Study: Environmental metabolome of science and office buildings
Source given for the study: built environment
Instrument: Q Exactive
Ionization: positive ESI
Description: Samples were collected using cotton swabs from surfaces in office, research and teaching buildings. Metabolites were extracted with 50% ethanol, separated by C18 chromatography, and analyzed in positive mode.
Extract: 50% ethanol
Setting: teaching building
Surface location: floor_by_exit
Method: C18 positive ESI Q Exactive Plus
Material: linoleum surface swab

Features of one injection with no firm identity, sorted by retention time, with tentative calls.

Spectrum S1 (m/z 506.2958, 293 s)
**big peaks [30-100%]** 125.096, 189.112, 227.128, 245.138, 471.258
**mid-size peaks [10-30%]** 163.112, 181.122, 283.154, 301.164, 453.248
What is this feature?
Ion formula probably C24H44NO10+. (p = 0.88).
Fragment ions: 471.258: C24H39O9+; 453.248: C24H37O8+; 301.164: C15H25O6+; 283.154: C15H23O5+; 245.138: C12H21O5+; 227.128: C12H19O4+; 189.112: C9H17O4+; 181.122: C11H17O2+; 163.112: C11H15O+; 125.096: C8H13O+

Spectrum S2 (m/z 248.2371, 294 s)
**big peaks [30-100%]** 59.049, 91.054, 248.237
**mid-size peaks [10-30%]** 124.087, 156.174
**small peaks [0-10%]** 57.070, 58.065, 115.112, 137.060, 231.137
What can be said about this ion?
The ion is C17H30N+. Likely class: Benzene and substituted derivatives. (p = 1.00).
Fragment ions: 248.237: precursor; 156.174: C10H22N+; 91.054: C7H7+; 58.065: C3H8N+; 57.070: C4H9+

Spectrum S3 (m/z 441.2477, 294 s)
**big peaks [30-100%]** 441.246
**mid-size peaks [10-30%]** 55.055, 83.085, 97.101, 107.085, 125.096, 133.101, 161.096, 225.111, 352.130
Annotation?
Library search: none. No confident formula. By mass alone: 133.101 C10H13+, 125.096 C8H13O+, 107.085 C8H11+, 97.101 C7H13+, 83.085 C6H11+, 55.055 C4H7+.

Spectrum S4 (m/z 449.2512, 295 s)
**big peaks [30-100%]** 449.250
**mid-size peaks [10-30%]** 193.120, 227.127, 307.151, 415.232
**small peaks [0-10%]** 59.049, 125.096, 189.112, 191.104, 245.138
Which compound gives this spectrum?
Likely formula C23H38O7 ([M+Na]+, ion C23H38NaO7+). (p = 0.78).
Fragment ions: 449.250: precursor; 307.151: C15H24NaO5+; 245.138: C12H21O5+; 227.127: C12H19O4+; 193.120: C10H18NaO2+; 191.104: C10H16NaO2+; 189.112: C9H17O4+; 125.096: C8H13O+; 59.049: C3H7O+

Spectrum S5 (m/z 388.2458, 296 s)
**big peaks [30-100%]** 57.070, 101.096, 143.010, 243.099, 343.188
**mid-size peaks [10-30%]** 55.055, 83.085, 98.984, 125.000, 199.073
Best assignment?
Likely formula C16H35O7P ([M+NH4]+, ion C16H39NO7P+). (p = 0.77).
Fragment ions: 343.188: C14H32O7P+; 243.099: C8H20O6P+; 199.073: C6H16O5P+; 143.010: C2H8O5P+; 125.000: C2H6O4P+; 101.096: C6H13O+; 98.984: H4O4P+; 83.085: C6H11+; 57.070: C4H9+; 55.055: C4H7+

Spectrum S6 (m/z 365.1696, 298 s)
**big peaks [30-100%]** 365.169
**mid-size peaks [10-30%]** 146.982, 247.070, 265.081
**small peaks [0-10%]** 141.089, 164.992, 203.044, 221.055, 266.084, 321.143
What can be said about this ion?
Likely bis(2-butoxyethyl) 2-hydroxyethyl phosphate, CCCCOCCOP(=O)(OCCO)OCCOCCCC (C14H31O7P, [M+Na]+). Likely class: Organic phosphoric acids and derivatives. (p = 0.74).
Fragment ions: 365.169: precursor; 321.143: C12H27NaO6P+; 265.081: C8H19NaO6P+; 247.070: C8H17NaO5P+; 221.055: C6H15NaO5P+; 203.044: C6H13NaO4P+; 164.992: C2H7NaO5P+; 146.982: C2H5NaO4P+; 141.089: C6H14NaO2+
Ranked candidates for C14H31O7P [M+Na]+: 74% bis(2-butoxyethyl) 2-hydroxyethyl phosphate, CCCCOCCOP(=O)(OCCO)OCCOCCCC; 26% other

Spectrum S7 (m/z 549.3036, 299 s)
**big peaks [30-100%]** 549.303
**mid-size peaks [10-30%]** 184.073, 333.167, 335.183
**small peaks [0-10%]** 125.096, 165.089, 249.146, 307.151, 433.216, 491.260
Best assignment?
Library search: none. No confident formula. By mass alone: 125.096 C8H13O+.

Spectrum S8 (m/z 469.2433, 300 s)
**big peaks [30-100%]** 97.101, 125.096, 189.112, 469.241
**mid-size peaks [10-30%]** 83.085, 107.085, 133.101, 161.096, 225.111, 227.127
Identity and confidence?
Ion formula probably C24H37O9+. (p = 0.57).
Fragment ions: 469.241: precursor; 227.127: C12H19O4+; 225.111: C12H17O4+; 189.112: C9H17O4+; 161.096: C11H13O+; 133.101: C10H13+; 125.096: C8H13O+; 107.085: C8H11+; 97.101: C7H13+; 83.085: C6H11+

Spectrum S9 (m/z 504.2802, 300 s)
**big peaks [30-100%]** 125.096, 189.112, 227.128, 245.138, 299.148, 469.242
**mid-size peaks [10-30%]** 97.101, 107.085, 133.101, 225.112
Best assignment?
Ion formula probably C24H42NO10+.
Fragment ions: 469.242: C24H37O9+; 299.148: C15H23O6+; 245.138: C12H21O5+; 227.128: C12H19O4+; 225.112: C12H17O4+; 189.112: C9H17O4+; 133.101: C10H13+; 125.096: C8H13O+; 107.085: C8H11+; 97.101: C7H13+

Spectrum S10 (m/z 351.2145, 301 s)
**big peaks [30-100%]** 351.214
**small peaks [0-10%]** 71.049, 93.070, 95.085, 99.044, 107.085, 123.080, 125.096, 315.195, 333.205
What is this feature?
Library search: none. No confident formula. By mass alone: 125.096 C8H13O+, 123.080 C8H11O+, 107.085 C8H11+, 99.044 C5H7O2+, 95.085 C7H11+, 93.070 C7H9+, 71.049 C4H7O+.

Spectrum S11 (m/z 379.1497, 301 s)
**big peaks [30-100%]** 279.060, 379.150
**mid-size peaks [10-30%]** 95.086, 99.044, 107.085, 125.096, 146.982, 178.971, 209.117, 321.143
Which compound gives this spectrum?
Likely formula C14H29O8P ([M+Na]+, ion C14H29NaO8P+). A better scan would help confirm this. (p = 0.73).
Fragment ions: 379.150: precursor; 321.143: C12H27NaO6P+; 279.060: C8H17NaO7P+; 209.117: C12H17O3+; 178.971: C2H5NaO6P+; 146.982: C2H5NaO4P+; 125.096: C8H13O+; 107.085: C8H11+; 99.044: C5H7O2+; 95.086: C7H11+
Ranked candidates for C14H29O8P [M+Na]+: 11% CCCCOCCOP(=O)(OCCOCCCC)OCC(=O)O (in silico); 89% other

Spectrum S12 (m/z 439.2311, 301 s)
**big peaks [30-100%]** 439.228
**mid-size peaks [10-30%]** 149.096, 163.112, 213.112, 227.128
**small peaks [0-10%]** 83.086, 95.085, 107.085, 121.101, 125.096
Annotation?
Likely formula C21H36O8 ([M+Na]+, ion C21H36NaO8+). A better scan would help confirm this. (p = 0.85).
Fragment ions: 439.228: precursor; 227.128: C12H19O4+; 213.112: C11H17O4+; 163.112: C11H15O+; 149.096: C10H13O+; 125.096: C8H13O+; 121.101: C9H13+; 107.085: C8H11+; 95.085: C7H11+; 83.086: C6H11+

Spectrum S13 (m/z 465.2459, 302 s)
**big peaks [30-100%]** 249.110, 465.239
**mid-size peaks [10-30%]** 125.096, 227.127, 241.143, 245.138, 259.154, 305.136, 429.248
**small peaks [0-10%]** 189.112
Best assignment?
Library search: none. Candidate ion formulas, none certain: C23H38NaO8+ (score 0.12, explains 100%). By mass alone: 125.096 C8H13O+.

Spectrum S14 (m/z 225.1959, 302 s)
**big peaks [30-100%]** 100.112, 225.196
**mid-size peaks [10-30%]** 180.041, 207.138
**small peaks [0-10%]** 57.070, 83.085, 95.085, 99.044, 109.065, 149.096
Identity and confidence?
Tentatively Dicyclohexylurea, O=C(NC1CCCCC1)NC1CCCCC1 (C13H24N2O, [M+H]+). (p = 0.65).
Fragment ions: 225.196: precursor; 109.065: C7H9O+; 100.112: C6H14N+; 95.085: C7H11+; 83.085: C6H11+; 57.070: C4H9+
Ranked candidates for C13H24N2O [M+H]+: 65% Dicyclohexylurea, O=C(NC1CCCCC1)NC1CCCCC1; 35% other

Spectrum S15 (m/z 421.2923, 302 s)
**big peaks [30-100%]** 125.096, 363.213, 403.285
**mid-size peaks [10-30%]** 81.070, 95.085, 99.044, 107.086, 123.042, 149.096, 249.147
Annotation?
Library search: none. No confident formula. By mass alone: 149.096 C10H13O+, 125.096 C8H13O+, 107.086 C8H11+, 99.044 C5H7O2+, 95.085 C7H11+, 81.070 C6H9+.

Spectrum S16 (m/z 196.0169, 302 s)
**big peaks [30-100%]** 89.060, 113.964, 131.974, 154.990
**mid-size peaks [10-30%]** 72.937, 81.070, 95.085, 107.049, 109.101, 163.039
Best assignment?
Probably not a sample metabolite as such: iron adduct ion, FeC6H10N3O+. (p = 0.60)

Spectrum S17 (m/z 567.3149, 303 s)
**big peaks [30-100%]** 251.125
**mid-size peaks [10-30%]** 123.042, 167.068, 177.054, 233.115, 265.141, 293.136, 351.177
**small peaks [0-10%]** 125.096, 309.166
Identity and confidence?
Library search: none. No confident formula. By mass alone: 125.096 C8H13O+.

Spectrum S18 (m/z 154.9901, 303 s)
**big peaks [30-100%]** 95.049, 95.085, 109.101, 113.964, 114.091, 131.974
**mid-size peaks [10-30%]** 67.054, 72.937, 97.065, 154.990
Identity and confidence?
Probably not a sample metabolite as such: iron adduct ion, FeC4H7N2O+. A better scan would help confirm this. (p = 0.87)

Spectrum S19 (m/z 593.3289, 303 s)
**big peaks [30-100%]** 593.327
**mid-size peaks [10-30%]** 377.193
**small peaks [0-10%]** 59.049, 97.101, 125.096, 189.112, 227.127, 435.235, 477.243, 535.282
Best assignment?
Ion formula probably C30H50NaO10+. (p = 0.60).
Fragment ions: 593.327: precursor; 435.235: C22H36NaO7+; 377.193: C19H30NaO6+; 227.127: C12H19O4+; 189.112: C9H17O4+; 125.096: C8H13O+; 97.101: C7H13+; 59.049: C3H7O+

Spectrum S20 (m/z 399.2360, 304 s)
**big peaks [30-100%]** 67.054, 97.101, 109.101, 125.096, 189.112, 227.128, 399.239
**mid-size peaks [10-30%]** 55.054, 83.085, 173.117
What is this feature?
Likely formula C21H34O7 ([M+H]+, ion C21H35O7+). (p = 0.71).
Fragment ions: 399.239: precursor; 227.128: C12H19O4+; 189.112: C9H17O4+; 173.117: C9H17O3+; 125.096: C8H13O+; 109.101: C8H13+; 97.101: C7H13+; 83.085: C6H11+; 67.054: C5H7+; 55.054: C4H7+

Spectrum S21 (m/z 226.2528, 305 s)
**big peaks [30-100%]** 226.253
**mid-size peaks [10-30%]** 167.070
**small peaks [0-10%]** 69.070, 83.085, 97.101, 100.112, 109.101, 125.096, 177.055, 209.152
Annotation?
The ion is C15H32N+. A better scan would help confirm this.

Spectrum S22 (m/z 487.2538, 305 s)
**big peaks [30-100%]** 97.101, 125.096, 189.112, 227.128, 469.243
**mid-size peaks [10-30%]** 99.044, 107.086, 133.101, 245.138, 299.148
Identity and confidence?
Ion formula probably C24H39O10+. (p = 0.78).
Fragment ions: 469.243: C24H37O9+; 299.148: C15H23O6+; 245.138: C12H21O5+; 227.128: C12H19O4+; 189.112: C9H17O4+; 133.101: C10H13+; 125.096: C8H13O+; 107.086: C8H11+; 99.044: C5H7O2+; 97.101: C7H13+

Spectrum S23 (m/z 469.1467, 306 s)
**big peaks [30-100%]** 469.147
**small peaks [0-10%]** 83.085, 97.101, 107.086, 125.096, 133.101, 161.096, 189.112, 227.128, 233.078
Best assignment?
Likely formula C23H26O9 ([M+Na]+, ion C23H26NaO9+). (p = 0.80).
Fragment ions: 469.147: precursor; 233.078: C11H14NaO4+; 227.128: C12H19O4+; 189.112: C9H17O4+; 161.096: C11H13O+; 133.101: C10H13+; 125.096: C8H13O+; 107.086: C8H11+; 97.101: C7H13+; 83.085: C6H11+

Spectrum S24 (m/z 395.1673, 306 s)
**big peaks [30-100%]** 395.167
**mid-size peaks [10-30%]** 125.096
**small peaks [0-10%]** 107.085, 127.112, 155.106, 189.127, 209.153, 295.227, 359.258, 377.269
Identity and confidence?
Likely formula C18H28O8 ([M+Na]+, ion C18H28NaO8+). This ion alone may not settle the call. (p = 0.88).
Fragment ions: 395.167: precursor; 209.153: C13H21O2+; 189.127: C13H17O+; 155.106: C9H15O2+; 127.112: C8H15O+; 125.096: C8H13O+; 107.085: C8H11+

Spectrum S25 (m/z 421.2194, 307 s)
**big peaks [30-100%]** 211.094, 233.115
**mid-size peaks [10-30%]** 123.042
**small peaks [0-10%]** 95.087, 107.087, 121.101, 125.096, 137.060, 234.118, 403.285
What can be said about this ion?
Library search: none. Candidate ion formulas, none certain: C21H34NaO7+ (score 0.25, explains 58%). By mass alone: 125.096 C8H13O+.

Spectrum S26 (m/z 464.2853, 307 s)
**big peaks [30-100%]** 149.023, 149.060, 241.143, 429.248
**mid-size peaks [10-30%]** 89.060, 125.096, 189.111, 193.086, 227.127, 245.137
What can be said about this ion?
Ion formula probably C22H42NO9+.
Fragment ions: 429.248: C22H37O8+; 241.143: C13H21O4+; 227.127: C12H19O4+; 193.086: C11H13O3+; 149.060: C9H9O2+; 149.023: C8H5O3+; 125.096: C8H13O+; 89.060: C4H9O2+

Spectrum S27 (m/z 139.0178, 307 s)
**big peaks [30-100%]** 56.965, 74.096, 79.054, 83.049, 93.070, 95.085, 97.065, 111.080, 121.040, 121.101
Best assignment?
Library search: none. No confident formula.

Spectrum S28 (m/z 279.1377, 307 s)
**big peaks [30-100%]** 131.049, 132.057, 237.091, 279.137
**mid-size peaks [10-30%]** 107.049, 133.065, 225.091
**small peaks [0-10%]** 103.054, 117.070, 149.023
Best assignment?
Ion formula probably C19H19O2+. (p = 0.68).
Fragment ions: 279.137: precursor; 237.091: C16H13O2+; 225.091: C15H13O2+; 133.065: C9H9O+; 132.057: C9H8O+•; 131.049: C9H7O+; 117.070: C9H9+; 107.049: C7H7O+; 103.054: C8H7+

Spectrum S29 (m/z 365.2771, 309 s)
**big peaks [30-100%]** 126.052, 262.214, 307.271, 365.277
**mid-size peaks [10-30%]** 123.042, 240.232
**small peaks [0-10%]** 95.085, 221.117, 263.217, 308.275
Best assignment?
Likely Lauramidopropyl betaine, CCCCCCCCCCCC(=O)NCCC[N+](C)(C)CC(=O)[O-] or a close isomer (C19H38N2O3, [M+Na]+). (p = 0.83).
Fragment ions: 365.277: precursor; 307.271: C17H36N2NaO+; 262.214: C15H29NNaO+; 240.232: C15H30NO+; 126.052: C4H9NNaO2+; 123.042: C5H8NaO2+; 95.085: C7H11+
Ranked candidates for C19H38N2O3 [M+Na]+: 83% Lauramidopropyl betaine, CCCCCCCCCCCC(=O)NCCC[N+](C)(C)CC(=O)[O-]; 17% other

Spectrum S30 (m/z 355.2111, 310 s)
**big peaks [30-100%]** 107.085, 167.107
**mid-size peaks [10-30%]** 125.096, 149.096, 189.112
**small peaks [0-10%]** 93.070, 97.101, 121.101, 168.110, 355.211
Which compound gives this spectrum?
Likely formula C19H30O6 ([M+H]+, ion C19H31O6+). (p = 0.89).
Fragment ions: 355.211: precursor; 189.112: C9H17O4+; 167.107: C10H15O2+; 149.096: C10H13O+; 125.096: C8H13O+; 121.101: C9H13+; 107.085: C8H11+; 97.101: C7H13+; 93.070: C7H9+
